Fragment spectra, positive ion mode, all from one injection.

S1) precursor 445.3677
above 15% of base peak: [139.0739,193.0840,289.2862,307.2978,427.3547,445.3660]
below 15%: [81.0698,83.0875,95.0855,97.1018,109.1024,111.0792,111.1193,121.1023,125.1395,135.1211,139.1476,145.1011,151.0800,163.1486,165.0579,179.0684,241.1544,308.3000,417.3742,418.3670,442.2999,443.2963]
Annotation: Ion formula probably C29H49O3+. RT 725 s.

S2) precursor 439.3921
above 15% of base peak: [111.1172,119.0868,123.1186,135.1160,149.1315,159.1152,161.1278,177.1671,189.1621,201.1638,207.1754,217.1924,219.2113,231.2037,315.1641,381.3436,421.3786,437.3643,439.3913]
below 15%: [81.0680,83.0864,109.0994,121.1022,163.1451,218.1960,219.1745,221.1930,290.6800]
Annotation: Ion formula probably C31H51O+. RT 723 s.

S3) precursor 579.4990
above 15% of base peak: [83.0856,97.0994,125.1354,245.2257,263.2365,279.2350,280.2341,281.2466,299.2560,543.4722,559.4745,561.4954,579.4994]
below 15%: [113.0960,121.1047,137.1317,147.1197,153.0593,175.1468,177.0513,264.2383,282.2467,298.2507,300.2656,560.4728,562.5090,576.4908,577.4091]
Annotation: Ion formula probably C36H67O5+. RT 730 s.

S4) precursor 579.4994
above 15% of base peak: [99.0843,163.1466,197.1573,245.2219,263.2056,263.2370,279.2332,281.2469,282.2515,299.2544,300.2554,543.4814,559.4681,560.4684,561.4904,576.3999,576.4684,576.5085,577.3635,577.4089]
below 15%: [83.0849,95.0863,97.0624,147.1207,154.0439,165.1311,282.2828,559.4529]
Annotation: Mass differences fit H2O to 561.4904. Small ions: 83.0849 C6H11+. RT 729 s.

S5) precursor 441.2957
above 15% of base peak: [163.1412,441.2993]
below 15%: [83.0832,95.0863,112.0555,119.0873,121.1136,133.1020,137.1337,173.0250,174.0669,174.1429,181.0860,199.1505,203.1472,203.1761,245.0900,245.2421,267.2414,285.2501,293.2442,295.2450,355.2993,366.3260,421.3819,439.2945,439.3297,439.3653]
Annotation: Ion formula probably C26H42NaO4+. A better scan would help confirm this. RT 730 s.

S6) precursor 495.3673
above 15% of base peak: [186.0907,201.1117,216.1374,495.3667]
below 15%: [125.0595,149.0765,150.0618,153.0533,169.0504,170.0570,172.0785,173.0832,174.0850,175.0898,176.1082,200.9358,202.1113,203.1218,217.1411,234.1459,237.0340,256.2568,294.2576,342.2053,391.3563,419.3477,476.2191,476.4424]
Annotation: Small ions: 169.0504 C9H5N4+, 125.0595 C7H9O2+. RT 724 s.

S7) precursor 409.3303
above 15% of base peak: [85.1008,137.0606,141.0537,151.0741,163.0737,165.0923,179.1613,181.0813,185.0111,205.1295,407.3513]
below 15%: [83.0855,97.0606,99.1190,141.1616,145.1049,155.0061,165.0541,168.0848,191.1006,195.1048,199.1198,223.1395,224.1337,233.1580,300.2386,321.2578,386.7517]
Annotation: Small ions: 85.1008 C6H13+, 83.0855 C6H11+. RT 721 s.

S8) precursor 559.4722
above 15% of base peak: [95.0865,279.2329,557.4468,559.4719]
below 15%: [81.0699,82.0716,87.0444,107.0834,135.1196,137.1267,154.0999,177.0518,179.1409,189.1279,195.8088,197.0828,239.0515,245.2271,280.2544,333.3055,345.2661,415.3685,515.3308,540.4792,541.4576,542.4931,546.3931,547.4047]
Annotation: Ion formula probably C36H63O4+. RT 730 s.

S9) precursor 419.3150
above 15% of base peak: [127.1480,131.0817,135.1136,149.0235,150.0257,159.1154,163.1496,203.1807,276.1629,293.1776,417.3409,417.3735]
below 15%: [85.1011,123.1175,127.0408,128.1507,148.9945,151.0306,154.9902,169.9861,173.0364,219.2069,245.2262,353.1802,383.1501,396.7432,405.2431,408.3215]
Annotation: Ion formula C26H43O4+; adduct and structure open. RT 723 s.

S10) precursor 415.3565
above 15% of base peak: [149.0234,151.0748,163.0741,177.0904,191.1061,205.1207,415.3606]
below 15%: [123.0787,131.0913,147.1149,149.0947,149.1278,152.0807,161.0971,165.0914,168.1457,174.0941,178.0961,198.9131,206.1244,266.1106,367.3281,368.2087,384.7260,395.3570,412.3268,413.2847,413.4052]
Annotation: Candidate ion formulas, none certain: C28H47O2+, score 0.89. Under C28H47O2+: fragments: 191.1061 C12H15O2+, 177.0904 C11H13O2+, 165.0914 C10H13O2+, 151.0748 C9H11O2+. RT 725 s.

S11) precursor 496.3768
above 15% of base peak: [201.1152 [C13H15NO+•],216.1376 [C14H18NO+],217.1447,494.5685]
below 15%: [137.1326 [C10H17+],157.0333,172.0771,173.0815,188.1066 [C12H14NO+],328.1958,337.1641,366.1876,494.3527,494.4044,494.5219,496.3706]
Annotation: Ion formula probably C32H50NO3+. A better scan would help confirm this. RT 728 s.

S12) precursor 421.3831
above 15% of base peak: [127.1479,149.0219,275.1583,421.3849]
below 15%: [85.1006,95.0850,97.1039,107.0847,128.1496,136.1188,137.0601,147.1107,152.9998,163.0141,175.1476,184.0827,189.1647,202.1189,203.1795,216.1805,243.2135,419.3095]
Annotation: Ion formula probably C31H49+. This ion alone may not settle the call. Much of the strong signal is not assigned to this ion. RT 726 s.

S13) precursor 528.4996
above 15% of base peak: [510.4890 [C32H64NO3+ (H2O lost)],528.4999 [C32H66NO4+ precursor]]
below 15%: [121.1023,238.2516 [C16H32N+],240.2685 [C16H34N+],252.2697,254.2502,256.2623 [C16H34NO+],257.2674,266.2879,270.2790 [C17H36NO+],271.2855,284.3002,298.2759,474.4695,492.4799,493.4738,511.4881,512.4894]
Annotation: Likely formula C32H65NO4 ([M+H]+, ion C32H66NO4+). A better scan would help confirm this. RT 733 s.

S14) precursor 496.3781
above 15% of base peak: [201.1154 [C13H15NO+•],216.1386 [C14H18NO+],217.1402,494.5617]
below 15%: [125.0605,153.0536 [C8H9O3+],155.0096,172.0768,173.0823,202.1192,234.1512,242.2524,494.3681,496.3752 [C32H50NO3+ precursor]]
Annotation: Ion formula probably C32H50NO3+. A better scan would help confirm this. RT 727 s.

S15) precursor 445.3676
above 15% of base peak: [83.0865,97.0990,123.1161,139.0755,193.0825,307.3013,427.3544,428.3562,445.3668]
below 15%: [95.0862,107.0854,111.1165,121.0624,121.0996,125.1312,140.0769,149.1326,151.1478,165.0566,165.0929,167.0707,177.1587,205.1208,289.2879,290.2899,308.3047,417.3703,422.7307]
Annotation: Ion formula probably C29H49O3+. RT 723 s.

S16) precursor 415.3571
above 15% of base peak: [149.0223,151.0757 [C9H11O2+],177.0887,191.1057 [C12H15O2+],415.3556 [C28H47O2+ precursor]]
below 15%: [81.0729,123.0813,127.1498,139.1093,160.1264,161.1011,162.0641,162.1097,175.1119 [C12H15O+],179.1102,188.1133,189.1275 [C13H17O+],189.1764,192.1032,203.1068 [C13H15O2+],205.1193,291.2344,339.1825,401.2158,413.3369]
Annotation: Likely formula C28H46O2 ([M+H]+, ion C28H47O2+). Likely class: Prenol lipids. RT 726 s.
Possible structures for C28H46O2 [M+H]+ (probability): CC(=CCCC1(C)CCc2cc(O)c(C)c(C)c2O1)CCCC(C)CCCC(C)C (14%) | CC(=CCCC(C)CCCC1(C)CCc2cc(O)c(C)c(C)c2O1)CCCC(C)C (13%) | CC(C)=CCCC(C)CCCC(C)CCCC1(C)CCc2cc(O)c(C)c(C)c2O1 (13%) | CC(=CCCC(C)CCCC1(C)CCc2c(C)c(O)cc(C)c2O1)CCCC(C)C (10%) | CC(=CCCC1(C)CCc2c(C)c(O)cc(C)c2O1)CCCC(C)CCCC(C)C (8%) | other (42%)

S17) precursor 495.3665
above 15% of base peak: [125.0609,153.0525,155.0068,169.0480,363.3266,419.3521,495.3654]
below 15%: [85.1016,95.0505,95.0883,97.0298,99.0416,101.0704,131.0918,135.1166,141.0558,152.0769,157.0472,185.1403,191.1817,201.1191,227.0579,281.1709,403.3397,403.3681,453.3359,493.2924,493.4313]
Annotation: Small ions: 135.1166 C10H15+, 101.0704 C4H9N2O+, 85.1016 C6H13+. RT 723 s.

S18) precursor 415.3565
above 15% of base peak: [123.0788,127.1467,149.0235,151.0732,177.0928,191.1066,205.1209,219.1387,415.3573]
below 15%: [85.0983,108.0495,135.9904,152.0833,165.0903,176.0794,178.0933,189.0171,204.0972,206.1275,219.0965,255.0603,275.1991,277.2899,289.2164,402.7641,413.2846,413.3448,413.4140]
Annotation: Ion formula probably C28H47O2+. RT 727 s.

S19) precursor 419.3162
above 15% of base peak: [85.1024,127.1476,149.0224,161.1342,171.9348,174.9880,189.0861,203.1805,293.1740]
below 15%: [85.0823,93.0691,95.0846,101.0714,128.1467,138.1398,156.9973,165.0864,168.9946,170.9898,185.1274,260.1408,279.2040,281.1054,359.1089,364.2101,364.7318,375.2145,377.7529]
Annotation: Ion formula C26H43O4+; adduct and structure open. A better scan would help confirm this. RT 721 s.

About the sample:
Organism or sample type: Mus musculus
Acquired on: maXis
Sample: treatment: poly I:C, Streptococcus; material: feces
Data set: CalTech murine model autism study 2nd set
